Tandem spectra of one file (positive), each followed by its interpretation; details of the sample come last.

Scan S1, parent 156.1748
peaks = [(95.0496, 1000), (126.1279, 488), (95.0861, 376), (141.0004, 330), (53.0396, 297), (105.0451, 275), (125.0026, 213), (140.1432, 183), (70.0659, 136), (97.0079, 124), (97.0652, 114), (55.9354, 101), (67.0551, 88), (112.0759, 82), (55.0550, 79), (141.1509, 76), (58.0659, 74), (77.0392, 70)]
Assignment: Best ion formula, uncertain: C10H22N+. Much of the strong signal is not assigned to this ion. Retention 2.2 min.

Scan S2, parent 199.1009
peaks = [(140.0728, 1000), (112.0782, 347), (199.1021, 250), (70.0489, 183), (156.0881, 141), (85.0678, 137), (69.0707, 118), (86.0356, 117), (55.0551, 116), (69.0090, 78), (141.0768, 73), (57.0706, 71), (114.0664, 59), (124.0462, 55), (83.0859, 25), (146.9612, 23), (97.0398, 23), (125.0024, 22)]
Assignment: No annotation. Retention 2.2 min.

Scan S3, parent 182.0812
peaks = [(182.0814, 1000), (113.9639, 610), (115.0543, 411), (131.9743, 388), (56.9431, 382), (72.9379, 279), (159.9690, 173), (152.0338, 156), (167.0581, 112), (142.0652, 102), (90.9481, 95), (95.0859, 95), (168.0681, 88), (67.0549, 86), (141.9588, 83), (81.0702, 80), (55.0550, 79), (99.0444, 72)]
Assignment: Best ion formula, uncertain: C9H12NO3+. This spectrum alone may not be enough to confirm it. Retention 2.8 min.

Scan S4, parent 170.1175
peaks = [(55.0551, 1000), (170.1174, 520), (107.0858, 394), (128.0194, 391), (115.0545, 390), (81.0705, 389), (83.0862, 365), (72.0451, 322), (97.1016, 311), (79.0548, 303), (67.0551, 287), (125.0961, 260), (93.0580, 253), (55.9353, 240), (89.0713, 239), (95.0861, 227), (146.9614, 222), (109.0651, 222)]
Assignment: Ion C9H16NO2+, likely [M+H]+ of C9H15NO2; structure open. (p = 0.74). Retention 2.9 min.
Fragment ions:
170.1174: C9H16NO2+ (precursor)
125.0961: C8H13O+ (loss of CH3NO)
109.0651: C7H9O+ (loss of C2H7NO)
107.0858: C8H11+ (loss of CH5NO2)
97.1016: C7H13+ (loss of C2H3NO2)
95.0861: C7H11+ (loss of C2H5NO2)
93.0580: C6H7N+•
83.0862: C6H11+ (loss of C3H5NO2)
81.0705: C6H9+ (loss of C3H7NO2)
79.0548: C6H7+ (loss of C3H9NO2)
72.0451: C3H6NO+ (loss of C6H10O)
67.0551: C5H7+
55.0551: C4H7+

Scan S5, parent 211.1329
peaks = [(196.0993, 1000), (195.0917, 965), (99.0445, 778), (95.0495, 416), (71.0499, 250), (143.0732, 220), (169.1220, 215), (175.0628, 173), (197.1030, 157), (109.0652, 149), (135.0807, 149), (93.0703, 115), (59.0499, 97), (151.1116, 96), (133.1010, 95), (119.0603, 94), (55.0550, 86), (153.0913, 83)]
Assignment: Ion C12H19O3+, likely [M+H]+ of C12H18O3; structure open. Retention 2.9 min.

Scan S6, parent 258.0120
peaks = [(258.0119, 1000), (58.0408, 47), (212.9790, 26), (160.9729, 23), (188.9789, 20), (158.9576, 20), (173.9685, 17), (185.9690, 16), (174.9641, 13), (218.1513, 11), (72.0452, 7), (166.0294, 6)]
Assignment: Likely inorganic or metal-containing ion. (p = 0.80). Retention 3.0 min.

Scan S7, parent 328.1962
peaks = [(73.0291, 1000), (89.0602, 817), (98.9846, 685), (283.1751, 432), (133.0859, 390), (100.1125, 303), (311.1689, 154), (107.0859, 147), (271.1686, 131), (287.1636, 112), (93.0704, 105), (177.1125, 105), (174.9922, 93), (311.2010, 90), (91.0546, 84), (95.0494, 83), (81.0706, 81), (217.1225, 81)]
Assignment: Best ion formula, uncertain: C13H30NO8+. (p = 0.88). Retention 3.0 min.
Fragment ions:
283.1751: C12H27O7+ (loss of CH3NO)
177.1125: C8H17O4+
133.0859: C6H13O3+
107.0859: C8H11+
95.0494: C6H7O+
93.0704: C7H9+
91.0546: C7H7+
89.0602: C4H9O2+
81.0706: C6H9+
73.0291: C3H5O2+

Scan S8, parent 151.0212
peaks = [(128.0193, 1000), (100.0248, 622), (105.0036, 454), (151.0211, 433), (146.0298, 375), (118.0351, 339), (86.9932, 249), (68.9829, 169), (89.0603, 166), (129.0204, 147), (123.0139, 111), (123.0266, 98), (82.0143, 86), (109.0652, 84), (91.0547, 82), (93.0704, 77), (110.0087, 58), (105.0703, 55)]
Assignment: Likely magnesium adduct ion: MgC4H8O3Na+. (p = 0.55). Retention 3.3 min.

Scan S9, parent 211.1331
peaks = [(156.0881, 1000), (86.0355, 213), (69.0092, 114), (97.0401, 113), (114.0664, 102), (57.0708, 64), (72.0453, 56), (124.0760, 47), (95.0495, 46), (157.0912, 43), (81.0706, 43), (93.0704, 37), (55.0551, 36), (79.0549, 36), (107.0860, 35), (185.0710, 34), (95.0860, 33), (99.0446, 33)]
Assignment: No confident match or formula. Retention 3.5 min.

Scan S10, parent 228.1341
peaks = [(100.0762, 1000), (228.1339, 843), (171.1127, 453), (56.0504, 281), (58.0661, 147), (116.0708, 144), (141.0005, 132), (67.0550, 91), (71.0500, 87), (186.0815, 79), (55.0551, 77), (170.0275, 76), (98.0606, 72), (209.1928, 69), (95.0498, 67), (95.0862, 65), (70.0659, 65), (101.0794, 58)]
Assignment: Best ion formula, uncertain: C10H18N3O3+. This spectrum alone may not be enough to confirm it. (p = 0.64). Retention 3.6 min.
Fragment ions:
228.1339: C10H18N3O3+ (precursor)
171.1127: C8H15N2O2+ (loss of C2H3NO)
116.0708: C5H10NO2+
100.0762: C5H10NO+
98.0606: C5H8NO+
95.0862: C7H11+
95.0498: C6H7O+
71.0500: C4H7O+
70.0659: C4H8N+
67.0550: C5H7+
58.0661: C3H8N+
56.0504: C3H6N+
55.0551: C4H7+

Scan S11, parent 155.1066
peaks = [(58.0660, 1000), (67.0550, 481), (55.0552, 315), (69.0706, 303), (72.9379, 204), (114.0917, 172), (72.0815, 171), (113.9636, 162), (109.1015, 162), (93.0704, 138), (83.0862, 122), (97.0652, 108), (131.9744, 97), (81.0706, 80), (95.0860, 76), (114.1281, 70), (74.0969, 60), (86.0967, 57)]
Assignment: Ion C9H15O2+, likely [M+H]+ of C9H14O2; structure open. Retention 4.0 min.

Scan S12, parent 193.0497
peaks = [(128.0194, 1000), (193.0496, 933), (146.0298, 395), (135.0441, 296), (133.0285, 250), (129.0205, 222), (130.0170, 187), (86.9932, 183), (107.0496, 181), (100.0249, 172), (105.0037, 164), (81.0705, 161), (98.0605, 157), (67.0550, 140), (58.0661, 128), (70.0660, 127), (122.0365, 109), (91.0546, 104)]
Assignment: Losses from the precursor: C2H4O2 to 133.0285, C3H2O3 to 107.0496. By mass alone: 107.0496 C7H7O+, 91.0546 C7H7+, 81.0705 C6H9+. Retention 4.0 min.

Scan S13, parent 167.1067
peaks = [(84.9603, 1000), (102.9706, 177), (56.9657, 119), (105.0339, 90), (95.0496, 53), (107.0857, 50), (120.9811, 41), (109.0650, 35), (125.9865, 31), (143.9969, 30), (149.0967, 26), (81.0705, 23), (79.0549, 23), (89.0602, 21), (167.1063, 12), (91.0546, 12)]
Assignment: Ion C10H15O2+, likely [M+H]+ of C10H14O2; structure open. Much of the strong signal is not assigned to this ion. Retention 4.1 min.

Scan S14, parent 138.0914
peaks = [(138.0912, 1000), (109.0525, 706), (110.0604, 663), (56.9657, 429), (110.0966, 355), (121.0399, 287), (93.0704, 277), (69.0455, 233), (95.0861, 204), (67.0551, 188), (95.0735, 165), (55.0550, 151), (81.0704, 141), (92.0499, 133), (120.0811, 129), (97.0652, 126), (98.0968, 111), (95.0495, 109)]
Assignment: Ion C8H12NO+, likely [M+H]+ of C8H11NO; structure open. (p = 0.82). Retention 4.2 min.
Fragment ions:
138.0912: C8H12NO+ (precursor)
120.0811: C8H10N+ (loss of H2O)
110.0966: C7H12N+ (loss of CO)
110.0604: C6H8NO+ (loss of C2H4)
109.0525: C6H7NO+•
97.0652: C6H9O+ (loss of C2H3N)
95.0861: C7H11+ (loss of HNCO)
95.0495: C6H7O+ (loss of C2H5N)
93.0704: C7H9+ (loss of CH3NO)
92.0499: C6H6N+ (loss of C2H6O)
81.0704: C6H9+ (loss of C2H3NO)
67.0551: C5H7+ (loss of C3H5NO)
55.0550: C4H7+ (loss of C4H5NO)

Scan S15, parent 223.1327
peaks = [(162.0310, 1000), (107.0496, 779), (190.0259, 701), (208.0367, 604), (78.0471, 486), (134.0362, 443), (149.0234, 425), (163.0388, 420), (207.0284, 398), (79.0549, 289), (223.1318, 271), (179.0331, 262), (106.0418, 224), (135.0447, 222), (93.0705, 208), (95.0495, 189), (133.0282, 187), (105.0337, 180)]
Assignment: The ion is C13H19O3+. Retention 4.3 min.

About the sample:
Source given for the study: Water
Preparation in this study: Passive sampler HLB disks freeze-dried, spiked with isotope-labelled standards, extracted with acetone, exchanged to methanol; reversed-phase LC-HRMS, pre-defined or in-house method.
Material: river water passive sampler extract
Method: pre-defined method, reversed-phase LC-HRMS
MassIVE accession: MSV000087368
